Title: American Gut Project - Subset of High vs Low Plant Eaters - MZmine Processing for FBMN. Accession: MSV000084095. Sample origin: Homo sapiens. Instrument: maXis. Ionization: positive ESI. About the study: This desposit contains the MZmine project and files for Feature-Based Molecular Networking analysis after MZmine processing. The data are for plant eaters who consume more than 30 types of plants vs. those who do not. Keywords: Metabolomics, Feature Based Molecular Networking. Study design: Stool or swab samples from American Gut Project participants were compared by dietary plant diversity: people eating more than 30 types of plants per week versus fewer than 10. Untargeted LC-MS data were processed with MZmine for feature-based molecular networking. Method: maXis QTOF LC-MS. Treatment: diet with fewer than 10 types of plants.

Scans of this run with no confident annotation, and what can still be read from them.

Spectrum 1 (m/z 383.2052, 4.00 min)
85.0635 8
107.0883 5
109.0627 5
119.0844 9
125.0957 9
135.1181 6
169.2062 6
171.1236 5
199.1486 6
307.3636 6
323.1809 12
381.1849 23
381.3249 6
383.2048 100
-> Fragments with one fitting formula: 119.0844 C9H11+. Formula: undetermined. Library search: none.

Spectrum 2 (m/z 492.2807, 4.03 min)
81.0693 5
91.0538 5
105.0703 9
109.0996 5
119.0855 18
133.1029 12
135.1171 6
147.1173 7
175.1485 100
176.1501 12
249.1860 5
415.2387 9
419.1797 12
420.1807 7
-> Best ion formula, uncertain: C23H42NO10+. Estimated probability 0.81.
Peak formulas, by exact mass: m/z 81.0693 C6H9+; m/z 91.0538 C7H7+; m/z 105.0703 C8H9+; m/z 119.0855 C9H11+; m/z 135.1171 C10H15+; m/z 147.1173 C11H15+; m/z 175.1485 C13H19+

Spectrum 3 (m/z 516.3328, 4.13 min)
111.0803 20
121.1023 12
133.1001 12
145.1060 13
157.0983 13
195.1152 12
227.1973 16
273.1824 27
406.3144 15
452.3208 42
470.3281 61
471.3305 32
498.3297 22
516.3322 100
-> Neutral losses: CH2O2 to 470.3281. Fragments with one fitting formula: 133.1001 C10H13+. Formula: undetermined. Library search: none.

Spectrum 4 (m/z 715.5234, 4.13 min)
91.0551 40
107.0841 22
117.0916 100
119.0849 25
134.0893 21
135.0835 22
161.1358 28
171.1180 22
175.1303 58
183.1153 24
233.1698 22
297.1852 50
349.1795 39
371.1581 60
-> Best ion formula, uncertain: C36H75O13+. This scan alone may not settle the call.

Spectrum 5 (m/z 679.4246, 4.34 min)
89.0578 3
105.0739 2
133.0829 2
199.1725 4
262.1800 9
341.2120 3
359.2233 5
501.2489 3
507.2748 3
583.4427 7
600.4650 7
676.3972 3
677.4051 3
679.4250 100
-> Best ion formula, uncertain: C32H64NaO13+. This ion alone may not settle the call.

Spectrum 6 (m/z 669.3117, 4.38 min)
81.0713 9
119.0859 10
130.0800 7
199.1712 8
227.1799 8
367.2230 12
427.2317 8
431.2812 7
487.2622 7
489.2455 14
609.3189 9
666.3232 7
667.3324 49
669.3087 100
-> Best ion formula, uncertain: C31H50NaO14+. This scan alone may not settle the call.

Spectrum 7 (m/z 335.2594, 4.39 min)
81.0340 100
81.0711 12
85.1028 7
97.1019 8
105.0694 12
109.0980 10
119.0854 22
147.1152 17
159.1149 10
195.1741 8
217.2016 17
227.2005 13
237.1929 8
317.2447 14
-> Best ion formula, uncertain: C21H35O3+. Estimated probability 0.73.
Peak formulas, by exact mass: m/z 81.0340 C5H5O+; m/z 97.1019 C7H13+; m/z 105.0694 C8H9+; m/z 119.0854 C9H11+; m/z 195.1741 C13H23O+ (loss of C8H12O2); m/z 227.2005 C14H27O2+ (loss of C7H8O)

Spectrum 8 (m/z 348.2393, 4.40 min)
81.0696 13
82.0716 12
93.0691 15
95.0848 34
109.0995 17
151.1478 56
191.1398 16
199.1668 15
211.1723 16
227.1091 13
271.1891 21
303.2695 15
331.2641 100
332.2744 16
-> Best ion formula, uncertain: C17H34NO6+. This scan alone may not settle the call. Some main peaks are unassigned, so the spectrum may be mixed.

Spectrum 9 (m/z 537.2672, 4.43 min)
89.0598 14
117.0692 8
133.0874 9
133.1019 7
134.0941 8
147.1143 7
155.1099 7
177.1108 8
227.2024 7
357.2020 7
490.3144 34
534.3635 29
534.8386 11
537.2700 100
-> Neutral losses: C6H12O6 to 357.2020. Fragments with one fitting formula: 133.1019 C10H13+, 117.0692 C9H9+, 89.0598 C4H9O2+. Commonly read as 89.0598 (polyethylene glycol unit), though other structures fit. Formula: undetermined. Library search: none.

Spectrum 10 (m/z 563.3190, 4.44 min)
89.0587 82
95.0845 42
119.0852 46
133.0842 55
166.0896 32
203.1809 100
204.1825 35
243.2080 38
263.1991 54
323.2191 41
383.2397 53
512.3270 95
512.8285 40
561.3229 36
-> Best ion formula, uncertain: C29H48NaO9+.

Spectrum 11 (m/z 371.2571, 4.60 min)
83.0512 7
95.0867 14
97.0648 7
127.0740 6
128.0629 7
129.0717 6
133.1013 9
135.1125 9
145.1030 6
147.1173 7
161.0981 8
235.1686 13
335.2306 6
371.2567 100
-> Ion formula C24H35O3+; adduct and structure open.

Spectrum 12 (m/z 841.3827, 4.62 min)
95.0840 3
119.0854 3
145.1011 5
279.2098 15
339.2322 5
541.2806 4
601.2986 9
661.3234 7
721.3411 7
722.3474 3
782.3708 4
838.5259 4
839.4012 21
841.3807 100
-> Fragments with one fitting formula: 145.1011 C11H13+, 119.0854 C9H11+. Formula: undetermined. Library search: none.

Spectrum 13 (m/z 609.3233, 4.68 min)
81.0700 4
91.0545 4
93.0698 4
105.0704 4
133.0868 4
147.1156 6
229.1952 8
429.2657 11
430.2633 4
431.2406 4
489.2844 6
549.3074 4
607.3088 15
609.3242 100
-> Fragments with one fitting formula: 147.1156 C11H15+, 105.0704 C8H9+, 93.0698 C7H9+, 91.0545 C7H7+, 81.0700 C6H9+. Commonly read as 91.0545 (benzyl or tropylium), though other structures fit. Formula: undetermined. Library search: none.

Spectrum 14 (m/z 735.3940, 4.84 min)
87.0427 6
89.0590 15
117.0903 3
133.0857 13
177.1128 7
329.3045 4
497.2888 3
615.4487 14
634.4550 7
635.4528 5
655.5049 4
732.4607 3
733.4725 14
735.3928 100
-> Fragments with one fitting formula: 89.0590 C4H9O2+. Commonly read as 89.0590 (polyethylene glycol unit), though other structures fit. Formula: undetermined. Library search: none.

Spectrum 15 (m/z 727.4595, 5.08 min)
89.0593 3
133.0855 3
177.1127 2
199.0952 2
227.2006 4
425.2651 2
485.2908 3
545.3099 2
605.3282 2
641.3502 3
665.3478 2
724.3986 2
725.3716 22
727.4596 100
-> Best ion formula, uncertain: C37H68NaO12+.
